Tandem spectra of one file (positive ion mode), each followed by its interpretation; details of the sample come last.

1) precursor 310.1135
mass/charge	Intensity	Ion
310.1143	100	C12H16N5O5+ precursor
292.1027	6
278.0883	40	C11H12N5O4+ (loss of CH4O)
274.0934	4	C12H12N5O3+ (loss of 2 H2O)
260.0775	26	C11H10N5O3+ (loss of CH6O2)
242.0667	3	C11H8N5O2+ (loss of CH8O3)
232.0827	6	C10H10N5O2+ (loss of C2H6O3)
214.0722	8
202.0723	4
200.0436	9	C7H8N2O5+•
191.0385	5
186.0777	7	C9H8N5+ (loss of C3H8O5)
178.0724	2	C7H8N5O+ (loss of C5H8O4)
173.0697	3
136.0618	32	C5H6N5+ (loss of C7H10O5)
118.0864	4	C5H12NO2+ (loss of C7H4N4O3)
97.0289	4	C5H5O2+
85.0291	4	C4H5O2+
ID: Tentative composition C12H16N5O5+. RT = 69 s

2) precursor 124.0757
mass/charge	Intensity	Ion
124.0756	100	C7H10NO+ precursor
109.0524	2	C6H7NO+•
107.0604	1
107.0323	1
97.0479	2
96.0810	3	C6H10N+ (loss of CO)
96.0446	1	C5H6NO+ (loss of C2H4)
83.0607	1
81.0577	2
81.0532	6
80.0499	2	C5H6N+ (loss of C2H4O)
79.0547	1	C6H7+ (loss of CH3NO)
ID: C7H10NO+; most likely C7H9NO as [M+H]+. No structure assigned. Class: Pyridines and derivatives. RT = 74 s

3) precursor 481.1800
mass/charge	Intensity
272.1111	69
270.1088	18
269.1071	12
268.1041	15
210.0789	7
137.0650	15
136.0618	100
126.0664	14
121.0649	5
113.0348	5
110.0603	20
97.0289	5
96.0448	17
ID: Low-mass fragments fit 136.0618 C5H6N5+, 126.0664 C5H8N3O+, 113.0348 C4H5N2O2+, 110.0603 C6H8NO+, 96.0448 C5H6NO+. Formula: undetermined. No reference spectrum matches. RT = 76 s

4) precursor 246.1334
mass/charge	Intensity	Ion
246.1345	100	C11H20NO5+ precursor
228.1232	10	C11H18NO4+ (loss of H2O)
214.1072	20	C10H16NO4+ (loss of CH4O)
210.0763	4
203.1135	4
186.0874	45
152.0707	5	C8H10NO2+ (loss of C3H10O3)
147.1134	4
143.0814	15
129.1029	4
127.0396	3	C6H7O3+ (loss of C5H13NO2)
122.0601	10	C7H8NO+ (loss of C4H12O4)
113.0713	5
97.0289	9	C5H5O2+ (loss of C6H15NO3)
88.0763	4	C4H10NO+ (loss of C7H10O4)
84.0814	22	C5H10N+ (loss of C6H10O5)
71.0498	13	C4H7O+ (loss of C7H13NO4)
70.0658	51	C4H8N+ (loss of C7H12O5)
ID: C11H20NO5+; most likely C11H19NO5 as [M+H]+. No structure assigned. RT = 60 s

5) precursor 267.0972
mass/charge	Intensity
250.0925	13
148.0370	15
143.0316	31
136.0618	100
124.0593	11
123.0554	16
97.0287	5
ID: Composition C12H15N2O5+; not identified further. This ion alone may not settle the call. RT = 61 s

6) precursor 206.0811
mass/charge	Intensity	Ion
190.1045	17
190.0860	29
181.0971	18
180.1011	8
163.1226	8
162.0912	18	C10H12NO+ (loss of CO2)
150.0914	6	C9H12NO+ (loss of C2O2)
150.0551	14	C8H8NO2+ (loss of C3H4O)
149.1073	26
149.0597	100	C9H9O2+ (loss of C2H3NO)
148.0762	10	C9H10NO+ (loss of C2H2O2)
146.0602	8	C9H8NO+ (loss of C2H4O2)
136.0617	9
121.0650	18	C8H9O+ (loss of C3H3NO2)
109.0763	12
107.0495	29	C7H7O+ (loss of C4H5NO2)
105.0703	9	C8H9+ (loss of C3H3NO3)
100.0761	8
ID: C11H12NO3+; most likely C11H11NO3 as [M+H]+. No structure assigned. RT = 76 s

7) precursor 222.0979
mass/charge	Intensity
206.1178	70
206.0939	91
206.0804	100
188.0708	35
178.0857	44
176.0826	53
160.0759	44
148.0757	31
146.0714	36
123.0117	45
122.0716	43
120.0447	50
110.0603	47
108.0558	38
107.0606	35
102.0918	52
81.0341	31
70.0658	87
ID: Tentative composition C8H16NO6+. A better scan would help confirm this. Much of the strong signal is not assigned to this ion. RT = 72 s

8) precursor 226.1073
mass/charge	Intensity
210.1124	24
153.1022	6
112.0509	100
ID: Low-mass fragments fit 153.1022 C8H13N2O+. Formula: undetermined. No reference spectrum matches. RT = 72 s

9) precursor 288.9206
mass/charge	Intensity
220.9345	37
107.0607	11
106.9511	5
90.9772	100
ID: Reads as inorganic or metal-containing ion. RT = 56 s

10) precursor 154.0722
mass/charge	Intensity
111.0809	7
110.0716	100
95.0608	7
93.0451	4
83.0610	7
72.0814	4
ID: C5H8N5O+; most likely C5H7N5O as [M+H]+. No structure assigned. RT = 56 s

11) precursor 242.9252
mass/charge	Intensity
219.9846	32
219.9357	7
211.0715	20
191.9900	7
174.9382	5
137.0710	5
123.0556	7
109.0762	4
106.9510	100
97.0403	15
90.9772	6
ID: Formula: undetermined. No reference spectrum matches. RT = 56 s

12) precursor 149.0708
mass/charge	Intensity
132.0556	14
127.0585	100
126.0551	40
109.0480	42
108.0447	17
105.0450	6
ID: Composition C8H9N2O+; not identified further. This ion alone may not settle the call. Much of the strong signal is not assigned to this ion. RT = 67 s

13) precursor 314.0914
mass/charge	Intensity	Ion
297.0840	10
210.0789	4
165.0610	6
164.0565	8	C6H6N5O+ (loss of C5H10O3S)
144.0200	4
137.0664	62
136.0619	100	C5H6N5+ (loss of C6H10O4S)
98.0322	41
97.0289	71	C5H5O2+
ID: [M+H]+ of C11H15N5O4S; probably 5'-Deoxy-5'-(methylsulfinyl)adenosine, C[S+]([O-])CC1OC(n2cnc3c(N)ncnc32)C(O)C1O or a near isomer. Class: 5'-deoxyribonucleosides. RT = 78 s.
Candidates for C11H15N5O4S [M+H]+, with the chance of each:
- 36% 5'-Deoxy-5'-(methylsulfinyl)adenosine, C[S+]([O-])CC1OC(n2cnc3c(N)ncnc32)C(O)C1O
- 64% other

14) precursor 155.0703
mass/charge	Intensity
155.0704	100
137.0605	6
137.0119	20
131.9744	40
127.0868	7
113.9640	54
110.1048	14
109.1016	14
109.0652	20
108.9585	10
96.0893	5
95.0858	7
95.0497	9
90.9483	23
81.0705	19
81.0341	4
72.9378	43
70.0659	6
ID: Neutral losses: H2O to 137.0605, CH2O2 to 109.0652, C2H4O2 to 95.0497, C2H2O3 to 81.0705. Low-mass fragments fit 137.0605 C8H9O2+, 109.0652 C7H9O+, 95.0858 C7H11+, 95.0497 C6H7O+, 81.0705 C6H9+, 81.0341 C5H5O+. Formula: undetermined. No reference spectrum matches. RT = 47 s

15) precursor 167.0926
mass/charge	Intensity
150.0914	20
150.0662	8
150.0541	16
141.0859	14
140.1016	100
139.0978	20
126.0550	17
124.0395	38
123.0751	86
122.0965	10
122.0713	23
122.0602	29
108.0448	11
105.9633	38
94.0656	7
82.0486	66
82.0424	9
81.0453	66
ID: Tentative composition C7H11N4O+. Possibly formed in the source. Much of the strong signal is not assigned to this ion. RT = 64 s

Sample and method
MS platform: Q Exactive
Study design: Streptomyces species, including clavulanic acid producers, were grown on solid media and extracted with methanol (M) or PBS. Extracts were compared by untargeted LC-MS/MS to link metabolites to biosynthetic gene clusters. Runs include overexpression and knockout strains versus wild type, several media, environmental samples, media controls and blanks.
Extract: methanol
Medium: YMS
Run type: medium control
Project: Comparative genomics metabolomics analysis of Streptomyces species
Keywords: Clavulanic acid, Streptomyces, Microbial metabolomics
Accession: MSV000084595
